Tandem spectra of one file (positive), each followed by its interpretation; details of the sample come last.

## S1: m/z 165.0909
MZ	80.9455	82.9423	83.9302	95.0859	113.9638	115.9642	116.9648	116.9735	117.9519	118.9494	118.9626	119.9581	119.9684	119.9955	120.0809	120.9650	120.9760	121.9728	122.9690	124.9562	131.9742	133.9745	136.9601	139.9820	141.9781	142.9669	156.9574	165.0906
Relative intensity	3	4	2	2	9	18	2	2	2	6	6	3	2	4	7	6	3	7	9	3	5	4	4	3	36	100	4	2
Tentative composition C10H13O2+. Some main peaks are unassigned, so the spectrum may be mixed. tR 13 s.

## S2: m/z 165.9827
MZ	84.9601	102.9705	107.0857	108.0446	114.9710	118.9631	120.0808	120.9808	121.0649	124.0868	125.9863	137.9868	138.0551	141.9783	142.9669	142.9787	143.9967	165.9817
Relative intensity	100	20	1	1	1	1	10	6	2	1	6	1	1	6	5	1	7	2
Reads as inorganic or metal-containing ion. (p = 0.80). tR 61 s.

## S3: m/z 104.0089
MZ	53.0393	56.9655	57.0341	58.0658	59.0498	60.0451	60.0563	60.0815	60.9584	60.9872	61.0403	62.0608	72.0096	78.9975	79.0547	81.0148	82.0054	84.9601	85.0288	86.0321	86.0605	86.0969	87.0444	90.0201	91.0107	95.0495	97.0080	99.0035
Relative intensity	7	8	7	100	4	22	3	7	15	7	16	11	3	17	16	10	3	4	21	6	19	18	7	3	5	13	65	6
No confident formula. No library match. tR 90 s.

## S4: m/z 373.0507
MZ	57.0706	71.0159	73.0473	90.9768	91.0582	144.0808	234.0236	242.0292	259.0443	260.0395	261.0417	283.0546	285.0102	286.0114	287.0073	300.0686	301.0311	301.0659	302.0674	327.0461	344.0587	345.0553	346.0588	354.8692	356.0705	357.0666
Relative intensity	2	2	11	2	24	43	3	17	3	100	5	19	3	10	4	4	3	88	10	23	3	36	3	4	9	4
Losses from the precursor: CH2O2 to 327.0461. By mass alone: 144.0808 C10H10N+. No confident formula. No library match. tR 91 s.

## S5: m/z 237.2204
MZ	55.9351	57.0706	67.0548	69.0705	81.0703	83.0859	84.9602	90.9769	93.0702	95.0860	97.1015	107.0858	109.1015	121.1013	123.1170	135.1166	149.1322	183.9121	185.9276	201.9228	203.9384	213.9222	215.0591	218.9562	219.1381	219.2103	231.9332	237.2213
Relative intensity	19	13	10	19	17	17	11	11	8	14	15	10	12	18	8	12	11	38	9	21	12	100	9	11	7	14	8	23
Likely formula C16H28O ([M+H]+, ion C16H29O+). tR 124 s.

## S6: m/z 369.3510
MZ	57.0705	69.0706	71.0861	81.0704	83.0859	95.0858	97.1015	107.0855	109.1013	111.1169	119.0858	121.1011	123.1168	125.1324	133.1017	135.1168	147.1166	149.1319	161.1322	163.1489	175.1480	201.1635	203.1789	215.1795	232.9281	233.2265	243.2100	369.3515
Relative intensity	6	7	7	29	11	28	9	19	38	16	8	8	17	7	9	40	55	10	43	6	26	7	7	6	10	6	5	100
ann	C4H9+	C5H9+	C5H11+	C6H9+	C6H11+	C7H11+	C7H13+	C8H11+	C8H13+	C8H15+	C9H11+	C9H13+	C9H15+	C9H17+	C10H13+	C10H15+	C11H15+	C11H17+	C12H17+	C12H19+	C13H19+	C15H21+	C15H23+	C16H23+	-	C17H29+	-	precursor
[M+H-2H2O]+ of C27H48O2; a weak lead is 5-beta-cholestan-3-beta,6-beta-diol, CC(C)CCCC(C)C1CCC2C3CC(O)C4CC(O)CCC4(C)C3CCC12C or something close to it. Likely class: Steroids and steroid derivatives. (p = 0.66). tR 174 s.
Ranked candidates: Cholesterol, CC(C)CCCC(C)C1CCC2C3CC=C4CC(O)CCC4(C)C3CCC12C as [M+H-H2O]+ 30%; 5-beta-cholestan-3-beta,6-beta-diol, CC(C)CCCC(C)C1CCC2C3CC(O)C4CC(O)CCC4(C)C3CCC12C as [M+H-2H2O]+ 5%; other 65%

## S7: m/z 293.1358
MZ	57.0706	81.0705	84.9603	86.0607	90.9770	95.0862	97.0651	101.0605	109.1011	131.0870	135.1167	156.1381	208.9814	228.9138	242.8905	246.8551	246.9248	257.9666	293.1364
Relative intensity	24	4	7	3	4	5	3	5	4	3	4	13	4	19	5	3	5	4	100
Tentative composition C14H22NaO5+. Another ion of the same compound would help confirm this. tR 196 s.

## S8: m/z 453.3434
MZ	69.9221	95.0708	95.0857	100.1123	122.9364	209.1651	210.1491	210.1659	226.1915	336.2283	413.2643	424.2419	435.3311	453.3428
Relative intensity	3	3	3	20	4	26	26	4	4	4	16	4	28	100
ann	-	-	C7H11+	C6H14N+	-	C12H21N2O+	C12H20NO2+	-	C12H24N3O+	C18H30N3O3+	-	-	-	precursor
Tentative composition C24H45N4O4+. (p = 0.76). tR 196 s.

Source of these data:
MS platform: Q Exactive
Preparation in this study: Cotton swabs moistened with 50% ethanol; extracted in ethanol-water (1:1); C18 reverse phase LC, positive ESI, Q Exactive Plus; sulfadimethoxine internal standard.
Run type: standard
Method: C18 positive ESI Q Exactive Plus
Data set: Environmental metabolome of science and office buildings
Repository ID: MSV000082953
